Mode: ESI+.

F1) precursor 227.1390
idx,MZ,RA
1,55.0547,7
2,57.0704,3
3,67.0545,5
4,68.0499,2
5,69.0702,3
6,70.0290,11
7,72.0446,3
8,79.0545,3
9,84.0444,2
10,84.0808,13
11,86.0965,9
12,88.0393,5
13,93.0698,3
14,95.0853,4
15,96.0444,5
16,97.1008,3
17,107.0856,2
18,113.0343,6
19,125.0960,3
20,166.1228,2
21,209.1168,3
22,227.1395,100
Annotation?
Ion formula probably C11H19N2O3+. Estimated probability 0.80. Retention time: 3.0 min.
Chance of each structure for C11H18N2O3 [M+H]+: pentobarbital, CCCC(C)C1(CC)C(=O)NC(=O)NC1=O 0.26; other 0.74
Peaks: 227.1395 = precursor; 166.1228 = C10H16NO+ (loss of CH3NO2); 125.0960 = C8H13O+ (loss of C3H6N2O2); 113.0343 = C4H5N2O2+ (loss of C7H14O); 107.0856 = C8H11+ (loss of C3H8N2O3); 97.1008 = C7H13+ (loss of C4H6N2O3); 96.0444 = C5H6NO+ (loss of C6H13NO2); 95.0853 = C7H11+ (loss of C4H8N2O3); 93.0698 = C7H9+ (loss of C4H10N2O3); 88.0393 = C3H6NO2+ (loss of C8H13NO); 86.0965 = C5H12N+ (loss of C6H7NO3); 84.0808 = C5H10N+ (loss of C6H9NO3); 84.0444 = C4H6NO+ (loss of C7H13NO2); 79.0545 = C6H7+ (loss of C5H12N2O3); 72.0446 = C3H6NO+ (loss of C8H13NO2); 70.0290 = C3H4NO+ (loss of C8H15NO2); 69.0702 = C5H9+ (loss of C6H10N2O3); 68.0499 = C4H6N+ (loss of C7H13NO3); 67.0545 = C5H7+ (loss of C6H12N2O3); 57.0704 = C4H9+ (loss of C7H10N2O3); 55.0547 = C4H7+ (loss of C7H12N2O3)

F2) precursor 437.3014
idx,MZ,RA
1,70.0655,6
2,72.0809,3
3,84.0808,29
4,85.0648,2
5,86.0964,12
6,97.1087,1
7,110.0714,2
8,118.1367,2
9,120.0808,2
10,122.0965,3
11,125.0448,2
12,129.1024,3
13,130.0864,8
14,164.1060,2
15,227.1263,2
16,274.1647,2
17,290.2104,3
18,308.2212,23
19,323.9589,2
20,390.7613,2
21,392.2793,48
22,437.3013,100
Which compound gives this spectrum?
Ion formula probably C24H41N2O5+. A better scan would help confirm this. Estimated probability 0.74. Retention time: 3.0 min.
Peaks: 437.3013 = precursor; 392.2793 = C23H38NO4+ (loss of CH3NO); 308.2212 = C18H30NO3+ (loss of C6H11NO2); 290.2104 = C18H28NO2+ (loss of C6H13NO3); 130.0864 = C6H12NO2+; 129.1024 = C6H13N2O+; 122.0965 = C8H12N+; 86.0964 = C5H12N+; 85.0648 = C5H9O+; 84.0808 = C5H10N+; 72.0809 = C4H10N+; 70.0655 = C4H8N+

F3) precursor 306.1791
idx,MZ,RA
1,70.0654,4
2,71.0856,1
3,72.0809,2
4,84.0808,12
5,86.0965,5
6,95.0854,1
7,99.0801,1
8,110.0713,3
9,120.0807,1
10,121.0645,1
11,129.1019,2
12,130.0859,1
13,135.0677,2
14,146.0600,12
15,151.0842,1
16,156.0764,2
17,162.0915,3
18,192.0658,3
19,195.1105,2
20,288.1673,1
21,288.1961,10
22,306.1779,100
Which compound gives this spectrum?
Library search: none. Formula: undetermined. By mass alone: 156.0764 C6H10N3O2+, 130.0859 C6H12NO2+, 129.1019 C6H13N2O+, 121.0645 C8H9O+, 120.0807 C8H10N+, 110.0713 C5H8N3+, 99.0801 C6H11O+, 95.0854 C7H11+, 86.0965 C5H12N+, 84.0808 C5H10N+, 72.0809 C4H10N+, 71.0856 C5H11+, 70.0654 C4H8N+. Often a marker: 110.0713 (histidine immonium), 86.0965 (leucine or isoleucine immonium), 84.0808 (lysine or pipecolate immonium); isomers are possible. Retention time: 3.0 min.

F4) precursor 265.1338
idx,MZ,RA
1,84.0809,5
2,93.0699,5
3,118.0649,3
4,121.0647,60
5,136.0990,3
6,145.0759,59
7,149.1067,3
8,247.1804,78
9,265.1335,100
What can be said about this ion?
Likely formula C17H16N2O ([M+H]+, ion C17H17N2O+). Estimated probability 0.85. Retention time: 3.1 min.
Chance of each structure for C17H16N2O [M+H]+: Oc1ccc(CCN=Cc2c[nH]c3ccccc23)cc1 (in silico) 0.13; other 0.87
Peaks: 265.1335 = precursor; 145.0759 = C9H9N2+ (loss of C8H8O); 121.0647 = C8H9O+ (loss of C9H8N2); 93.0699 = C7H9+ (loss of C10H8N2O); 84.0809 = C5H10N+ (loss of C12H7NO)

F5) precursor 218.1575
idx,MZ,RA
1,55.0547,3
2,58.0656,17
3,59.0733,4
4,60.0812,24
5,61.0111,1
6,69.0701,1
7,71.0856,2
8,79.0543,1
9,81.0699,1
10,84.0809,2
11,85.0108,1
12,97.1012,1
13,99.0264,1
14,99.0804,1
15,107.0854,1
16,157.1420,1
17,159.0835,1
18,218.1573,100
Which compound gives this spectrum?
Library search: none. Ranked ion formulas (unconfirmed): C11H24NOS+ 0.74. If right, neutral C11H23NOS, [M+H]+. If C11H24NOS+: fragment formulas: 159.0835 C8H15OS+, 107.0854 C8H11+, 99.0804 C6H11O+, 85.0108 C4H5S+, 84.0809 C5H10N+, 79.0543 C6H7+, 71.0856 C5H11+, 60.0812 C3H10N+, 58.0656 C3H8N+, 55.0547 C4H7+. Retention time: 3.1 min.

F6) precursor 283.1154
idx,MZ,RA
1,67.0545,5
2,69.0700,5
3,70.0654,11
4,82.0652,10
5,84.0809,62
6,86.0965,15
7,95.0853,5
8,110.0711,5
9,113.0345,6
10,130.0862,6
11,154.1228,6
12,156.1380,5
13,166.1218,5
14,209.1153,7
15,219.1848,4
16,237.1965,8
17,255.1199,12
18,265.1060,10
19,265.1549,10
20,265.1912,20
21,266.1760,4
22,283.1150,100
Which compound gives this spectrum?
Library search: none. Formula: undetermined. Losses from the precursor: H2O to 265.1060, CO to 255.1199, C2H2O3 to 209.1153. By mass alone: 130.0862 C6H12NO2+, 113.0345 C4H5N2O2+, 110.0711 C5H8N3+, 95.0853 C7H11+, 86.0965 C5H12N+, 84.0809 C5H10N+, 82.0652 C5H8N+, 70.0654 C4H8N+, 69.0700 C5H9+, 67.0545 C5H7+. Often a marker: 86.0965 (leucine or isoleucine immonium), 84.0809 (lysine or pipecolate immonium), 70.0654 (proline immonium); isomers are possible. Retention time: 3.1 min.

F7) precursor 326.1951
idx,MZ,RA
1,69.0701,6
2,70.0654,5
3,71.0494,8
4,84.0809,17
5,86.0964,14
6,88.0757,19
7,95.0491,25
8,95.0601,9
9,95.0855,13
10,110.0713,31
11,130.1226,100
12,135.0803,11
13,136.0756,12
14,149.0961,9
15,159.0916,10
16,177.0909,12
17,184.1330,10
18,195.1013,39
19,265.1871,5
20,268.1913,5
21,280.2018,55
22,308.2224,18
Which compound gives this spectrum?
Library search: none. Formula: undetermined. By mass alone: 159.0916 C10H11N2+, 149.0961 C10H13O+, 136.0756 C8H10NO+, 135.0803 C9H11O+, 130.1226 C7H16NO+, 110.0713 C5H8N3+, 95.0855 C7H11+, 95.0601 C5H7N2+, 95.0491 C6H7O+, 88.0757 C4H10NO+, 86.0964 C5H12N+, 84.0809 C5H10N+, 71.0494 C4H7O+, 69.0701 C5H9+. Often a marker: 110.0713 (histidine immonium), 84.0809 (lysine or pipecolate immonium); isomers are possible. Retention time: 3.2 min.

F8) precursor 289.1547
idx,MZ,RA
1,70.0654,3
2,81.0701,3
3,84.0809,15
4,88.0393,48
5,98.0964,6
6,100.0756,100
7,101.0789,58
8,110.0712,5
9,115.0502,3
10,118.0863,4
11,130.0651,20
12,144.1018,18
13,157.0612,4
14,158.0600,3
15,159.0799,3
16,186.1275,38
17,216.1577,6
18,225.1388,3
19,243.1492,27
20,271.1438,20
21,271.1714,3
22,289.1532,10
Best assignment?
Likely formula C16H20N2O3 ([M+H]+, ion C16H21N2O3+). Estimated probability 0.83. Retention time: 3.2 min.
Peaks: 289.1532 = precursor; 271.1438 = C16H19N2O2+ (loss of H2O); 243.1492 = C15H19N2O+ (loss of CH2O2); 186.1275 = C13H16N+ (loss of C3H5NO3); 144.1018 = C7H14NO2+ (loss of C9H7NO); 130.0651 = C9H8N+ (loss of C7H13NO3); 118.0863 = C5H12NO2+ (loss of C11H9NO); 100.0756 = C5H10NO+ (loss of C11H11NO2); 98.0964 = C6H12N+ (loss of C10H9NO3); 88.0393 = C3H6NO2+; 84.0809 = C5H10N+

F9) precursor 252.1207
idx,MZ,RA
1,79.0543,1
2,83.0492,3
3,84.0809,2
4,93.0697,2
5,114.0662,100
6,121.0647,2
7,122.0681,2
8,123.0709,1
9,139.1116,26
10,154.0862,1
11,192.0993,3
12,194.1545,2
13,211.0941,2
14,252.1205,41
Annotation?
Ion formula probably C11H19NNaO4+. This ion alone may not settle the call. Retention time: 3.2 min.

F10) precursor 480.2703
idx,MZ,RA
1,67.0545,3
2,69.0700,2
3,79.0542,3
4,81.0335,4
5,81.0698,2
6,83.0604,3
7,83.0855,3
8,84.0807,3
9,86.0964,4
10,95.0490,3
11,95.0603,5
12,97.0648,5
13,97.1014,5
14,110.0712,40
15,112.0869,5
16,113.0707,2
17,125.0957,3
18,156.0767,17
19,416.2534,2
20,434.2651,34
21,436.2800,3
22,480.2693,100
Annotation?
Ion formula probably C24H38N3O7+. Estimated probability 0.60. Retention time: 3.3 min.
Peaks: 480.2693 = precursor; 436.2800 = C23H38N3O5+ (loss of CO2); 434.2651 = C23H36N3O5+ (loss of CH2O2); 416.2534 = C23H34N3O4+ (loss of CH2O2 + H2O); 156.0767 = C6H10N3O2+; 125.0957 = C8H13O+; 113.0707 = C5H9N2O+; 112.0869 = C5H10N3+; 110.0712 = C5H8N3+; 97.1014 = C7H13+; 97.0648 = C6H9O+; 95.0603 = C5H7N2+; 95.0490 = C6H7O+; 86.0964 = C5H12N+; 84.0807 = C5H10N+; 83.0855 = C6H11+; 83.0604 = C4H7N2+; 81.0698 = C6H9+; 81.0335 = C5H5O+; 79.0542 = C6H7+; 69.0700 = C5H9+; 67.0545 = C5H7+

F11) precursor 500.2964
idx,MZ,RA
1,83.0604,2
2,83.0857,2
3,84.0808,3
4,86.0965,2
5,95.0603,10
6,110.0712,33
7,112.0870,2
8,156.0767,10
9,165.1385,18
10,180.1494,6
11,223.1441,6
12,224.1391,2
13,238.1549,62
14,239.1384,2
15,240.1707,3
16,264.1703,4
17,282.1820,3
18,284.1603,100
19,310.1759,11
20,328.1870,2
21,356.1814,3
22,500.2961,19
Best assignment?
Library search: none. Ranked ion formulas (unconfirmed): C24H42N3O8+ 0.50. If right, neutral C24H41N3O8, [M+H]+. If C24H42N3O8+: fragment formulas: 310.1759 C15H24N3O4+, 284.1603 C13H22N3O4+, 238.1549 C12H20N3O2+, 223.1441 C12H19N2O2+, 180.1494 C10H18N3+, 165.1385 C10H17N2+, 156.0767 C6H10N3O2+, 110.0712 C5H8N3+, 95.0603 C5H7N2+. Retention time: 3.4 min.

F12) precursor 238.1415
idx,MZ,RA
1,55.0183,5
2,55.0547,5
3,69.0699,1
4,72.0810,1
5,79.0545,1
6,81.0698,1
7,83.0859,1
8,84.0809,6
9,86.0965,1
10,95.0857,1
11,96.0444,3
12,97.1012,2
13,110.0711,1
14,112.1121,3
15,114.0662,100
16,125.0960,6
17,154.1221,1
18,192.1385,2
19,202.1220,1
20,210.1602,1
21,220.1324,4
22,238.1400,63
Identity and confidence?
Composition C11H21NNaO3+; not identified further. This ion alone may not settle the call. Retention time: 3.4 min.

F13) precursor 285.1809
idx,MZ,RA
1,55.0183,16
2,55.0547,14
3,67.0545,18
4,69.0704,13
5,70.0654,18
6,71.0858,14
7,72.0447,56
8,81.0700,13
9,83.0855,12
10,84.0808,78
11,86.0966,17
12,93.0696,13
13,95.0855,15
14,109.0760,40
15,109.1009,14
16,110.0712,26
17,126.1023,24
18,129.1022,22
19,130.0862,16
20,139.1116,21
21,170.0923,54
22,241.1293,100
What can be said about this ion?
Ion formula probably C14H25N2O4+. This ion alone may not settle the call. Estimated probability 0.67. Retention time: 3.4 min.
Peaks: 139.1116 = C9H15O+ (loss of C5H10N2O3); 130.0862 = C6H12NO2+ (loss of C8H13NO2); 129.1022 = C6H13N2O+ (loss of C8H12O3); 109.1009 = C8H13+ (loss of C6H12N2O4); 109.0760 = C6H9N2+ (loss of C8H16O4); 95.0855 = C7H11+ (loss of C7H14N2O4); 93.0696 = C7H9+ (loss of C7H16N2O4); 86.0966 = C5H12N+ (loss of C9H13NO4); 84.0808 = C5H10N+; 83.0855 = C6H11+; 81.0700 = C6H9+; 72.0447 = C3H6NO+; 71.0858 = C5H11+; 70.0654 = C4H8N+; 69.0704 = C5H9+; 67.0545 = C5H7+; 55.0547 = C4H7+; 55.0183 = C3H3O+

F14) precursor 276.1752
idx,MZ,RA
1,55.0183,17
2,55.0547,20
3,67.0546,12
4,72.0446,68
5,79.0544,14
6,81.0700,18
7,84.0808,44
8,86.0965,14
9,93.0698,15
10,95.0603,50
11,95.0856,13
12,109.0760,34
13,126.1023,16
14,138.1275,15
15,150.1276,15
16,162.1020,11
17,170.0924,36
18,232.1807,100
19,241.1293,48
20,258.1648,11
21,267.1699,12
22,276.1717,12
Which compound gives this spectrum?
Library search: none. Formula: undetermined. Losses from the precursor: H2O to 258.1648. By mass alone: 138.1275 C9H16N+, 126.1023 C6H12N3+, 95.0856 C7H11+, 93.0698 C7H9+, 86.0965 C5H12N+, 84.0808 C5H10N+, 81.0700 C6H9+, 79.0544 C6H7+, 72.0446 C3H6NO+, 67.0546 C5H7+, 55.0547 C4H7+, 55.0183 C3H3O+. Often a marker: 84.0808 (lysine or pipecolate immonium); isomers are possible. Retention time: 3.5 min.

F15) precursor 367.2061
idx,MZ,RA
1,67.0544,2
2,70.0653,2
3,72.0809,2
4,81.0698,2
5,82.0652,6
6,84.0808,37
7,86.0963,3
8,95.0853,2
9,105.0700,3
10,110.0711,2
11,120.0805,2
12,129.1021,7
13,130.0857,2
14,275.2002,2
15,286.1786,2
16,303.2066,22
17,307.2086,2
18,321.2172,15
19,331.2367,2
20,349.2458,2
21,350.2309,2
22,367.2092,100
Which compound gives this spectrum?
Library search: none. Formula: undetermined. By mass alone: 129.1021 C6H13N2O+, 110.0711 C5H8N3+, 105.0700 C8H9+, 95.0853 C7H11+, 86.0963 C5H12N+, 84.0808 C5H10N+, 82.0652 C5H8N+, 72.0809 C4H10N+, 70.0653 C4H8N+. Often a marker: 84.0808 (lysine or pipecolate immonium); isomers are possible. Retention time: 3.5 min.

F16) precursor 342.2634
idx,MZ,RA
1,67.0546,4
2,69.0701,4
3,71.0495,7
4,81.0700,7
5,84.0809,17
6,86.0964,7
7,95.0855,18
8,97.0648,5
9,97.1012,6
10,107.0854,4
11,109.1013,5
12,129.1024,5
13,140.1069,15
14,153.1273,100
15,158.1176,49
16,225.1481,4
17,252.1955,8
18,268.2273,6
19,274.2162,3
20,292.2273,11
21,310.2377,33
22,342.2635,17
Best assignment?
Ion formula probably C19H36NO4+. Estimated probability 0.80. Retention time: 3.5 min.
Peaks: 342.2635 = precursor; 310.2377 = C18H32NO3+ (loss of CH4O); 292.2273 = C18H30NO2+ (loss of CH6O2); 268.2273 = C16H30NO2+ (loss of C3H6O2); 252.1955 = C15H26NO2+ (loss of C4H10O2); 158.1176 = C8H16NO2+ (loss of C11H20O2); 153.1273 = C10H17O+ (loss of C9H19NO3); 140.1069 = C8H14NO+; 109.1013 = C8H13+; 107.0854 = C8H11+; 97.1012 = C7H13+; 97.0648 = C6H9O+; 95.0855 = C7H11+; 86.0964 = C5H12N+; 84.0809 = C5H10N+; 81.0700 = C6H9+; 71.0495 = C4H7O+

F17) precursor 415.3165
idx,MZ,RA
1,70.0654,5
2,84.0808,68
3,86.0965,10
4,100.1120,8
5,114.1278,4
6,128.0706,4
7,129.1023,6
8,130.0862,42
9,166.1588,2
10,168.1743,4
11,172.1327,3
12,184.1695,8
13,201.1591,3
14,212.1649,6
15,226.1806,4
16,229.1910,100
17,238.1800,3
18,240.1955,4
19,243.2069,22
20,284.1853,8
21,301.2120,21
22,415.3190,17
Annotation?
Likely formula C22H42N2O5 ([M+H]+, ion C22H43N2O5+). Estimated probability 0.82. Retention time: 3.6 min.
Peaks: 415.3190 = precursor; 301.2120 = C15H29N2O4+ (loss of C7H14O); 284.1853 = C15H26NO4+ (loss of C7H17NO); 243.2069 = C13H27N2O2+ (loss of C9H16O3); 240.1955 = C14H26NO2+ (loss of C8H17NO3); 229.1910 = C12H25N2O2+ (loss of C10H18O3); 226.1806 = C13H24NO2+ (loss of C9H19NO3); 212.1649 = C12H22NO2+; 184.1695 = C11H22NO+; 130.0862 = C6H12NO2+; 129.1023 = C6H13N2O+; 128.0706 = C6H10NO2+; 114.1278 = C7H16N+; 100.1120 = C6H14N+; 86.0965 = C5H12N+; 84.0808 = C5H10N+; 70.0654 = C4H8N+

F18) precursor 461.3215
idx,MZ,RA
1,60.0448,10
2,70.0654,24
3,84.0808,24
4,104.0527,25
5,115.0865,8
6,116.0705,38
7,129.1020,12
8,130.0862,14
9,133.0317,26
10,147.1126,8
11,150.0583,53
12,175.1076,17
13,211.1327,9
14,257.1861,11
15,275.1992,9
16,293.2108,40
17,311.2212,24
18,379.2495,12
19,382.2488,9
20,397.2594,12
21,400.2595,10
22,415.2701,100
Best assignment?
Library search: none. Formula: undetermined. By mass alone: 147.1126 C6H15N2O2+, 130.0862 C6H12NO2+, 129.1020 C6H13N2O+, 116.0705 C5H10NO2+, 115.0865 C5H11N2O+, 84.0808 C5H10N+, 70.0654 C4H8N+, 60.0448 C2H6NO+. Often a marker: 84.0808 (lysine or pipecolate immonium), 70.0654 (proline immonium); isomers are possible. Retention time: 3.6 min.

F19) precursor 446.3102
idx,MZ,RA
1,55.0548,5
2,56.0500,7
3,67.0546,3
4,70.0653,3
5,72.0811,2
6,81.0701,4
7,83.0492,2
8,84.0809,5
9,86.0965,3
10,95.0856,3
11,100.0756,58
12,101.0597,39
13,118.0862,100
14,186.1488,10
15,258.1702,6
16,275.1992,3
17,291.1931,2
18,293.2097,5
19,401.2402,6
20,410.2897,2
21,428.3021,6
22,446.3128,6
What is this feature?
A weak lead: CAR 16:1;O3, C23H43NO7, [M+H]+. A better scan would help confirm this. Estimated probability 0.51. Retention time: 3.6 min.
Peaks: 446.3128 = precursor; 258.1702 = C13H24NO4+ (loss of C10H20O3); 186.1488 = C10H20NO2+; 118.0862 = C5H12NO2+; 101.0597 = C5H9O2+; 100.0756 = C5H10NO+; 84.0809 = C5H10N+; 56.0500 = C3H6N+; 55.0548 = C4H7+

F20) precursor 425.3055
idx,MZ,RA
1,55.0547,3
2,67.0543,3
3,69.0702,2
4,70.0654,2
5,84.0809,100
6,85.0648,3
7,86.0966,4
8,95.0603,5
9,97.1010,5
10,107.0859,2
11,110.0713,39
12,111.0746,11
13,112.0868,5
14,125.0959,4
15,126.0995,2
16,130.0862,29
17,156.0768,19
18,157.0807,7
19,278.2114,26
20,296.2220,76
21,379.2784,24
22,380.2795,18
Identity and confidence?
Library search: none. Formula: undetermined. By mass alone: 156.0768 C6H10N3O2+, 130.0862 C6H12NO2+, 112.0868 C5H10N3+, 110.0713 C5H8N3+, 84.0809 C5H10N+. Often a marker: 110.0713 (histidine immonium), 84.0809 (lysine or pipecolate immonium); isomers are possible. Retention time: 3.6 min.

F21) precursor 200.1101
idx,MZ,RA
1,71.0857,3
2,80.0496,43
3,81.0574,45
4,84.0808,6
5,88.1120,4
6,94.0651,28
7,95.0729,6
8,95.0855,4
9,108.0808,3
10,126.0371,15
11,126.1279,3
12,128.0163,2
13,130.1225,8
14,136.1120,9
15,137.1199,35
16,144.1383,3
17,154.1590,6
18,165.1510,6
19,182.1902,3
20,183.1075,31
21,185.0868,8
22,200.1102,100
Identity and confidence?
Likely formula C10H17NOS ([M+H]+, ion C10H18NOS+). Estimated probability 0.81. Retention time: 3.6 min.
Peaks: 200.1102 = precursor; 136.1120 = C9H14N+ (loss of CH4OS); 130.1225 = C7H16NO+ (loss of C3H2S); 128.0163 = C5H6NOS+ (loss of C5H12); 126.1279 = C8H16N+ (loss of C2H2OS); 126.0371 = C6H8NS+ (loss of C4H10O); 108.0808 = C7H10N+ (loss of C3H8OS); 95.0855 = C7H11+ (loss of C3H7NOS); 94.0651 = C6H8N+ (loss of C4H10OS); 88.1120 = C5H14N+ (loss of C5H4OS); 84.0808 = C5H10N+ (loss of C5H8OS); 80.0496 = C5H6N+ (loss of C5H12OS); 71.0857 = C5H11+ (loss of C5H7NOS)

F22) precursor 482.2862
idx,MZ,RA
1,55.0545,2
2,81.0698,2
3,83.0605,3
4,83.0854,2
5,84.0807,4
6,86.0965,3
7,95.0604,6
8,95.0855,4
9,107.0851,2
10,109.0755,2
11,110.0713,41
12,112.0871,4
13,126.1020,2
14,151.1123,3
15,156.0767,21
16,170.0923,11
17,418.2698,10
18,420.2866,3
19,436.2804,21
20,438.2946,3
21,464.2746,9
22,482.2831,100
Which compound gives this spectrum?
Ion formula probably C24H40N3O7+. Estimated probability 0.66. Retention time: 3.6 min.
Peaks: 482.2831 = precursor; 464.2746 = C24H38N3O6+ (loss of H2O); 436.2804 = C23H38N3O5+ (loss of CH2O2); 420.2866 = C23H38N3O4+ (loss of CH2O3); 418.2698 = C23H36N3O4+ (loss of CH2O2 + H2O); 170.0923 = C7H12N3O2+; 156.0767 = C6H10N3O2+; 151.1123 = C10H15O+; 126.1020 = C6H12N3+; 112.0871 = C5H10N3+; 110.0713 = C5H8N3+; 109.0755 = C6H9N2+; 107.0851 = C8H11+; 95.0855 = C7H11+; 95.0604 = C5H7N2+; 86.0965 = C5H12N+; 84.0807 = C5H10N+; 83.0854 = C6H11+; 83.0605 = C4H7N2+; 81.0698 = C6H9+; 55.0545 = C4H7+

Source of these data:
Source given for the study: environmental samples
Mass spectrometer: Q Exactive
This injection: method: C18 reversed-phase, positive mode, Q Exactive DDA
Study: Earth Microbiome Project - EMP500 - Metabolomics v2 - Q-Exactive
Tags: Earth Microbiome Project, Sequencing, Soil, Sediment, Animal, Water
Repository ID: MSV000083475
